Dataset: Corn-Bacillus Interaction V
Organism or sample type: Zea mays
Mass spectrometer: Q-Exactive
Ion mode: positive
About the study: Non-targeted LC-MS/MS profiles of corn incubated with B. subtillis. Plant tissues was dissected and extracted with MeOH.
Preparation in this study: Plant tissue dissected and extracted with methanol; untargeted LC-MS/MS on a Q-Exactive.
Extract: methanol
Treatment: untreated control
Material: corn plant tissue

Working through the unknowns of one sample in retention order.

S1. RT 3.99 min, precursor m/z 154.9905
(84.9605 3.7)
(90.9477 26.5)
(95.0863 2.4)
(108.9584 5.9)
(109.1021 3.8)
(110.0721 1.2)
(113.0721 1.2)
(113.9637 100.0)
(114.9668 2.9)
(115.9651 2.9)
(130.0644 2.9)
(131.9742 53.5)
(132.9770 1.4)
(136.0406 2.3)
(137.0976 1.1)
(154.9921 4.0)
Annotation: Likely inorganic or metal-containing ion. Estimated probability 0.80.

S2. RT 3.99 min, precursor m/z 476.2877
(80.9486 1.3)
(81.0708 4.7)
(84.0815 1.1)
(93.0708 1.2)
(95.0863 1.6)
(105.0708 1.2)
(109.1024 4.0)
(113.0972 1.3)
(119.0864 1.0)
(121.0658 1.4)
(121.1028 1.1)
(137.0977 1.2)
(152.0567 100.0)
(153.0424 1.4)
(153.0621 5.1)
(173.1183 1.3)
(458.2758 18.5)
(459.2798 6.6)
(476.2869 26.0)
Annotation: Precursor loses H2O to 458.2758. No confident formula. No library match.

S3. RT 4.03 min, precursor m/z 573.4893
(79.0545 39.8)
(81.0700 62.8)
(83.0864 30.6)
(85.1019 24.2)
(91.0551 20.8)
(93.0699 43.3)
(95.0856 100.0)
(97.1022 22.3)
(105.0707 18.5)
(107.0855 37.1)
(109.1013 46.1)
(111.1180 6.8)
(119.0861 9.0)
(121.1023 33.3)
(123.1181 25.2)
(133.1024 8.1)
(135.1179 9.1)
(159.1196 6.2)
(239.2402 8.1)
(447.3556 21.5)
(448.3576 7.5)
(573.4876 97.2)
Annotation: Ranked ion formulas (unconfirmed): C37H65O4+, score 0.79. Top candidate: [M+H]+ of C37H64O4. If C37H65O4+: peaks explained: 109.1013 C8H13+, 107.0855 C8H11+, 95.0856 C7H11+, 93.0699 C7H9+, 81.0700 C6H9+, 79.0545 C6H7+. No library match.

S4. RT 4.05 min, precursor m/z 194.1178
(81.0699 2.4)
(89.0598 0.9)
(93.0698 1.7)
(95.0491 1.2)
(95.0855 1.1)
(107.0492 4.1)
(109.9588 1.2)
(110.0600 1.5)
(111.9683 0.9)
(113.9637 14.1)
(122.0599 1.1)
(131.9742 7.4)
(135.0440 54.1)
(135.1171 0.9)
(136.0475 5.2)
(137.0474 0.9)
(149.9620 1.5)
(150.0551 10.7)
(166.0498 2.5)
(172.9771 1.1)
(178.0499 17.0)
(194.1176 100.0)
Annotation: Precursor loses C3H9N to 135.0440. Fragments: 150.0551 C8H8NO2+, 135.0440 C8H7O2+, 107.0492 C7H7O+, 81.0699 C6H9+. C11H16NO2+; most likely C11H15NO2 as [M+H]+. No structure assigned. Estimated probability 0.74.

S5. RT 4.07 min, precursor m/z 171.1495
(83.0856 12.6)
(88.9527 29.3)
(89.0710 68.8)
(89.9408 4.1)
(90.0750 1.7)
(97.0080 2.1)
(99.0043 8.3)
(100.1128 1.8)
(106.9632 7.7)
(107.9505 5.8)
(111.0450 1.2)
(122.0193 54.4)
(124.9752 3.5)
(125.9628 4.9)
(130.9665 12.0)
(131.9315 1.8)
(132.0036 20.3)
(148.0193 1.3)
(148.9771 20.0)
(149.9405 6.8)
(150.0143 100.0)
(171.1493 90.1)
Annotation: Ion formula probably C9H19N2O+. May be an in-source fragment. Some main peaks are unassigned, so the spectrum may be mixed.

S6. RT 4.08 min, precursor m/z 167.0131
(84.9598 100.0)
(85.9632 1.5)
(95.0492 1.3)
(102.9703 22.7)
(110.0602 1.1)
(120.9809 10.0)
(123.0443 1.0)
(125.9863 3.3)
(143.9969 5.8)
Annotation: Likely inorganic or metal-containing ion. Estimated probability 0.80.

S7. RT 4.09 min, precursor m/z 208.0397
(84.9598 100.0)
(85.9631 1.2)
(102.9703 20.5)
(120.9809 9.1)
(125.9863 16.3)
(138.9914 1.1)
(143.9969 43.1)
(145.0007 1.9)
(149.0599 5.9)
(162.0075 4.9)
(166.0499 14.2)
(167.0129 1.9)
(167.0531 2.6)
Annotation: Reads as calcium adduct ion (CaC7H10N3O2+). Estimated probability 0.80.

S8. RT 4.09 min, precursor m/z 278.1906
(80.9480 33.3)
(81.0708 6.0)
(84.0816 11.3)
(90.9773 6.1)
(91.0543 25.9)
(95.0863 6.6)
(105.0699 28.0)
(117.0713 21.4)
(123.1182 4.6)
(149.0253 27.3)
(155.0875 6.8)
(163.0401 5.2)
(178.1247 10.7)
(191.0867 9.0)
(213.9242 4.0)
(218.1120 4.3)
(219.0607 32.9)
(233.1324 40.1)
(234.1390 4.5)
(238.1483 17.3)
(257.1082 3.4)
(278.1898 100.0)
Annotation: Precursor loses C2H7N to 233.1324. Assigned ions: 233.1324 C18H17+, 105.0699 C8H9+, 91.0543 C7H7+, 84.0816 C5H10N+. The ion is C20H24N+.

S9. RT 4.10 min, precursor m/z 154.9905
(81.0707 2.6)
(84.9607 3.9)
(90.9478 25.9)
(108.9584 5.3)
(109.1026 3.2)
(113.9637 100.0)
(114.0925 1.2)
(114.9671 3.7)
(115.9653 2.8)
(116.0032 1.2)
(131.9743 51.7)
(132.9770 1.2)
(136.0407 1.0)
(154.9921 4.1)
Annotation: Likely inorganic or metal-containing ion. Estimated probability 0.80.

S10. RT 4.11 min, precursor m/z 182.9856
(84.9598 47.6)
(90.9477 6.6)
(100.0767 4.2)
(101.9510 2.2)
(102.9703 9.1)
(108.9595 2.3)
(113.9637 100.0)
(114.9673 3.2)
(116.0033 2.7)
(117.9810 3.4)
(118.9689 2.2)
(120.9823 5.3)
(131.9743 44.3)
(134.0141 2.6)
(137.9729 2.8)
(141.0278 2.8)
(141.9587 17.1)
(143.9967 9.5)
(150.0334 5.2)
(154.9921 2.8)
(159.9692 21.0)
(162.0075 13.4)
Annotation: Likely inorganic or metal-containing ion. Estimated probability 0.80.

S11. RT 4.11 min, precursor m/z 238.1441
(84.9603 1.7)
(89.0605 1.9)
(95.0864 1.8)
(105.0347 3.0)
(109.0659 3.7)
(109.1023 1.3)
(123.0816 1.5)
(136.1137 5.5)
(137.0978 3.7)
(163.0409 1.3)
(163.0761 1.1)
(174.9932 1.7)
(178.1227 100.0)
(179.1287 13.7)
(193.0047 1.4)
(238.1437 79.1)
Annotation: Precursor loses C2H4O2 to 178.1227. The ion is C13H20NO3+. This scan alone may not settle the call. Estimated probability 0.97.

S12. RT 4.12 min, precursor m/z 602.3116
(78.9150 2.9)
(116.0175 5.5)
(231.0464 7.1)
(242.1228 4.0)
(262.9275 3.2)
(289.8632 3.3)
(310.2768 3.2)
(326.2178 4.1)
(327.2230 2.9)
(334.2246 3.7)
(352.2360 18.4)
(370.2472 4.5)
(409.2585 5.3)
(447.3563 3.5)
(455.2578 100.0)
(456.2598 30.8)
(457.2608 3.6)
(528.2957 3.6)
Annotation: Ion formula probably C28H48N3O9S+. Another ion of the same compound would help confirm this. Estimated probability 0.53.

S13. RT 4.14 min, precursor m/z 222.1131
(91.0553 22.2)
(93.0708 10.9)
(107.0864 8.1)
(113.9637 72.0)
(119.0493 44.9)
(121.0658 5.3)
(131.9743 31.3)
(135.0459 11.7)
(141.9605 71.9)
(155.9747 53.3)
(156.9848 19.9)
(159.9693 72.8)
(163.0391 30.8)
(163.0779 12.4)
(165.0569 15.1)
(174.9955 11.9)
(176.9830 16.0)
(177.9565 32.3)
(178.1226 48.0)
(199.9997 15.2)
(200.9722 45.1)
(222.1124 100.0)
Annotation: Precursor loses CO2 to 178.1226, C3H9N to 163.0391, C5H7NO3 to 93.0708. Ion formula probably C12H16NO3+. This scan alone may not settle the call. Some main peaks are unassigned, so the spectrum may be mixed.

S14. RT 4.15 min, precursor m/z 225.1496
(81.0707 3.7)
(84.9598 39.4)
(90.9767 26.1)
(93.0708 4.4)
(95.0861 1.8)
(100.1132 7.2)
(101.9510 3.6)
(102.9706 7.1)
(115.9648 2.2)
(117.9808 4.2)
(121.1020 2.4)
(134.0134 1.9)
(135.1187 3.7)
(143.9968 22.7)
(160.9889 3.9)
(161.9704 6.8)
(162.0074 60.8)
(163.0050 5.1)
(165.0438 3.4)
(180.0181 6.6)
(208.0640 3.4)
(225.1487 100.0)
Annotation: Ion formula probably C13H21O3+. This scan alone may not settle the call. Some main peaks are unassigned, so the spectrum may be mixed.

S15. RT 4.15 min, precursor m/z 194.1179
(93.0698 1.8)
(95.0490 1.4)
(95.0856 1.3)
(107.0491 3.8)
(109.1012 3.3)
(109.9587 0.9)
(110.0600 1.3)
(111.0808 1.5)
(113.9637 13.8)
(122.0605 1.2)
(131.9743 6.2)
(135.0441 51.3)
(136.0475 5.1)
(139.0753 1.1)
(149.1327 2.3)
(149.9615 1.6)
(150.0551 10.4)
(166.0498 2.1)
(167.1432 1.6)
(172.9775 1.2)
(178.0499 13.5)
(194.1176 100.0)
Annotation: Precursor loses C3H9N to 135.0441. C11H16NO2+; most likely C11H15NO2 as [M+H]+. No structure assigned. Estimated probability 0.73.

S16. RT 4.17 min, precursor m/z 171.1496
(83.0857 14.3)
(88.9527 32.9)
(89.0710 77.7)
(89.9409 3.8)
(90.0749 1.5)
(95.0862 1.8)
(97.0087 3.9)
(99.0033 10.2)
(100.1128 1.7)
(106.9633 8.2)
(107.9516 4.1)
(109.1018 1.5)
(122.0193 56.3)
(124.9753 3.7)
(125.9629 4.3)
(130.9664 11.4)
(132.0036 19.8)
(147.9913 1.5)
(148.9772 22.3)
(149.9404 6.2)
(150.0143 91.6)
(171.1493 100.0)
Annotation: Ion formula probably C9H19N2O+. May be an in-source fragment. Some main peaks are unassigned, so the spectrum may be mixed.

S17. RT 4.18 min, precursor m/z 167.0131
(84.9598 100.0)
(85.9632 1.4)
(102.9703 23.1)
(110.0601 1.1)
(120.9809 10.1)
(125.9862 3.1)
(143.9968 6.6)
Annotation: Likely inorganic or metal-containing ion. Estimated probability 0.80.

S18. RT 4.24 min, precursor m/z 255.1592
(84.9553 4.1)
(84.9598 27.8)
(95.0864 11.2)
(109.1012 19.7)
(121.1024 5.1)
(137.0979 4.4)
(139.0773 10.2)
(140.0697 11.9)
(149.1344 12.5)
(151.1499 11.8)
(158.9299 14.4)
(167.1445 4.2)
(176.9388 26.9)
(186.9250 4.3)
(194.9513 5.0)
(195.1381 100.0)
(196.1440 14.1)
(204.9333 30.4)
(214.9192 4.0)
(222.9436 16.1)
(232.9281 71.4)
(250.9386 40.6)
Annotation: Precursor loses C2H4O2 to 195.1381, C6H10O4 to 109.1012. Fragments: 195.1381 C12H19O2+, 109.1012 C8H13+. Ion formula probably C14H23O4+. Some main peaks are unassigned, so the spectrum may be mixed.

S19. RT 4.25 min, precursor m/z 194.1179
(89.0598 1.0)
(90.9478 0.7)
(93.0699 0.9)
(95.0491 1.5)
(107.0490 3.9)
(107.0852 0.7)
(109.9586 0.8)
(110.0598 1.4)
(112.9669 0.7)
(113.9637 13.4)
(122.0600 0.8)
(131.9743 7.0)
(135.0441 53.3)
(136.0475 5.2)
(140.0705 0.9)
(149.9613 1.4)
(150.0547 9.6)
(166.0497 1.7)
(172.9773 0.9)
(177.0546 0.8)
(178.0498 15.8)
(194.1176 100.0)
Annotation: Precursor loses C3H9N to 135.0441. Peaks explained: 150.0547 C8H8NO2+, 135.0441 C8H7O2+. C11H16NO2+; most likely C11H15NO2 as [M+H]+. No structure assigned. Estimated probability 0.74.

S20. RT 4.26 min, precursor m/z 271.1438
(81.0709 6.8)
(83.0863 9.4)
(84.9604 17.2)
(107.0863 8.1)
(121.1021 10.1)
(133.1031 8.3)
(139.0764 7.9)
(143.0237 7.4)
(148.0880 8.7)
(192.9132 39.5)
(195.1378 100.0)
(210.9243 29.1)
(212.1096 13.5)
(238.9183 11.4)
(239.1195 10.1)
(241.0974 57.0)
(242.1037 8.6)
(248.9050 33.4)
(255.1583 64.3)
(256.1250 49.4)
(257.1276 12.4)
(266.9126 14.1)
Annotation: Fragments with one fitting formula: 121.1021 C9H13+, 107.0863 C8H11+, 83.0863 C6H11+. No confident formula. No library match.

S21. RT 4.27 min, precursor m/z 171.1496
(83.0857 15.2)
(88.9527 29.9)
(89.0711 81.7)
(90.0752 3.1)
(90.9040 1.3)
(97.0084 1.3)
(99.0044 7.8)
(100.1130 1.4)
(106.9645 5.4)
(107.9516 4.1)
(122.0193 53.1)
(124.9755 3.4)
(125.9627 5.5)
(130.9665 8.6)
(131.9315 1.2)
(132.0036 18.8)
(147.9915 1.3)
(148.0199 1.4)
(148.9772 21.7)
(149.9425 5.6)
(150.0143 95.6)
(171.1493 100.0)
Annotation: Ion formula probably C9H19N2O+. The call may need more than this one scan. Some main peaks are unassigned, so the spectrum may be mixed.

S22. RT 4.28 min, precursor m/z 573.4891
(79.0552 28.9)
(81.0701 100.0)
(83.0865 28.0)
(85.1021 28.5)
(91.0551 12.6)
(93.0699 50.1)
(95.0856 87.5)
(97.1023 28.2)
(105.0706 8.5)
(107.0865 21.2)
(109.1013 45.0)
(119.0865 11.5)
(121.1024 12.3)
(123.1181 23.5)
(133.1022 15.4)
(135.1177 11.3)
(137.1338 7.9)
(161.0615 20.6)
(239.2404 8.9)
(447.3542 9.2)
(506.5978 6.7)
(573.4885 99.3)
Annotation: Fragments with one fitting formula: 95.0856 C7H11+, 93.0699 C7H9+, 81.0701 C6H9+. No confident formula. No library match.
